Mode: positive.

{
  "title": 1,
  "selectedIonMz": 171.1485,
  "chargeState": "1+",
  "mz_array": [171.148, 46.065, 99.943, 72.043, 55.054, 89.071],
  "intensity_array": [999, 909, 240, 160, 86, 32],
  "ion": ["precursor", "C2H8N+ (loss of C7H11NO)", "", "", "C4H7+ (loss of C5H12N2O)", ""]
}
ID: C9H19N2O+; most likely C9H18N2O as [M+H]+. No structure assigned. Retention time: 8.4 min.

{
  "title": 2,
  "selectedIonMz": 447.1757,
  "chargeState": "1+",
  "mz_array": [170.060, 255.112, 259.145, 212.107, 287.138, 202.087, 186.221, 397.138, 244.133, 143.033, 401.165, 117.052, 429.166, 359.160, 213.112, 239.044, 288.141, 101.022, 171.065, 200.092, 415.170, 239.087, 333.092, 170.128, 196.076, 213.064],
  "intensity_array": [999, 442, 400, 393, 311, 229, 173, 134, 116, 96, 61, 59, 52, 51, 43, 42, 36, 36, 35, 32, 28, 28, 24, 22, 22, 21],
  "ion": ["C11H8NO+", "C15H15N2O2+ (loss of C7H12O6)", "", "C14H14NO+", "C16H19N2O3+ (loss of C6H8O5)", "C12H12NO2+", "", "C21H21N2O6+ (loss of CH6O2)", "C15H18NO2+", "C6H7O4+", "", "", "C22H25N2O7+ (loss of H2O)", "C19H23N2O5+ (loss of C3H4O3)", "", "C13H7N2O3+", "", "", "", "", "", "", "", "", "", ""]
}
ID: Ion formula probably C22H27N2O8+. Retention time: 8.4 min.

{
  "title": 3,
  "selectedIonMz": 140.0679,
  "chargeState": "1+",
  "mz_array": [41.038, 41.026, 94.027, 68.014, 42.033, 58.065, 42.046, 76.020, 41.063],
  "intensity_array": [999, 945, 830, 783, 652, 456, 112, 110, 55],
  "ion": ["C3H5+ (loss of C2H6NNaO2)", "", "", "", "C2H4N+ (loss of C3H7NaO2)", "C3H8N+ (loss of C2H3NaO2)", "", "", ""]
}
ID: Tentatively VALINE, CC(C)C(N)C(=O)O or a related isomer (C5H11NO2, [M+Na]+). A better scan would help confirm this. Retention time: 8.4 min.
Ranked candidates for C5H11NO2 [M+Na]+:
VALINE, CC(C)C(N)C(=O)O, p=57%
Isovaline, CCC(C)(N)C(=O)O, p=7%
CNC(C)(C)C(=O)O, p=7%
not listed, p=29%

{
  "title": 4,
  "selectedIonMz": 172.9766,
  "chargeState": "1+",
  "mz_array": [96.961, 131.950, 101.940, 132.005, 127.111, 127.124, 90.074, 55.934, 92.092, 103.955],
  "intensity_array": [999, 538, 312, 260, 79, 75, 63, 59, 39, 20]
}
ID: Likely inorganic or metal-containing ion. Retention time: 8.4 min.

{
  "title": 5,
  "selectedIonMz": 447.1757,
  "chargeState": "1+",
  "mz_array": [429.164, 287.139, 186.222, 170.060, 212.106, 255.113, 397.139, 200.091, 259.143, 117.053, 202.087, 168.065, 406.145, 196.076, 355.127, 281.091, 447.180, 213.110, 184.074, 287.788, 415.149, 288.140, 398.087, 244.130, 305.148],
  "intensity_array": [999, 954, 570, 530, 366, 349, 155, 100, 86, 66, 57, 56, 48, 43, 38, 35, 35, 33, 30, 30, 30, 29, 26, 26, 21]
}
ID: Neutral losses: H2O to 429.164. Small ions: 168.065 C8H10NO3+. Retention time: 8.4 min.

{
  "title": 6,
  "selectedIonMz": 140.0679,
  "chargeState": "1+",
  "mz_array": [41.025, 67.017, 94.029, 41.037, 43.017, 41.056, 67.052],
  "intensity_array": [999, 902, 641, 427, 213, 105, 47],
  "ion": ["", "C4H3O+ (loss of CH8NNaO)", "", "", "", "", ""]
}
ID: C5H11NNaO2+; most likely C5H11NO2 as [M+Na]+. No structure assigned. A better scan would help confirm this. Retention time: 8.3 min.
Ranked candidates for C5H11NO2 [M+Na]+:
Amyl nitrite, CC(C)CCON=O, p=14%
Isovaline, CCC(C)(N)C(=O)O, p=3%
not listed, p=83%

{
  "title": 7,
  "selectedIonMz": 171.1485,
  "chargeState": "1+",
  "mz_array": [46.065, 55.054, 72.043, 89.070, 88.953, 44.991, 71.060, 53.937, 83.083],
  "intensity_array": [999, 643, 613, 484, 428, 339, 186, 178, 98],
  "ion": ["C2H8N+ (loss of C7H11NO)", "C4H7+ (loss of C5H12N2O)", "C3H6NO+ (loss of C6H13N)", "C3H9N2O+ (loss of C6H10)", "", "", "C3H7N2+ (loss of C6H12O)", "", ""]
}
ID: C9H19N2O+; most likely C9H18N2O as [M+H]+. No structure assigned. A better scan would help confirm this. Retention time: 8.4 min.
Ranked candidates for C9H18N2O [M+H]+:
3-Cyclohexyl-1,1-dimethylurea, CN(C)C(=O)NC1CCCCC1, p=32%
not listed, p=68%

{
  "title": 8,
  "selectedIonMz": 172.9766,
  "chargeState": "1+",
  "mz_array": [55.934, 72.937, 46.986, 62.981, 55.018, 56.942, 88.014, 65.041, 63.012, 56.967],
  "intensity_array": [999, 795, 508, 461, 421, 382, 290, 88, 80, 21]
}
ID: Likely inorganic or metal-containing ion. Retention time: 8.4 min.

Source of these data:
Sample origin: Aspergillus section Flavi
Mass spectrometer: Agilent Quadrupole Time-of-Flight LC/MS
Preparation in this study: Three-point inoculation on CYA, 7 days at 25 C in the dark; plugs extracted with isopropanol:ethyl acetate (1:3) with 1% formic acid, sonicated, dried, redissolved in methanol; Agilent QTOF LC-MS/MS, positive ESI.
Material: agar culture plugs
Time: 7 days
Extract: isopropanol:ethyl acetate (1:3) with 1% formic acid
Medium: Czapek yeast agar (CYA)
Title: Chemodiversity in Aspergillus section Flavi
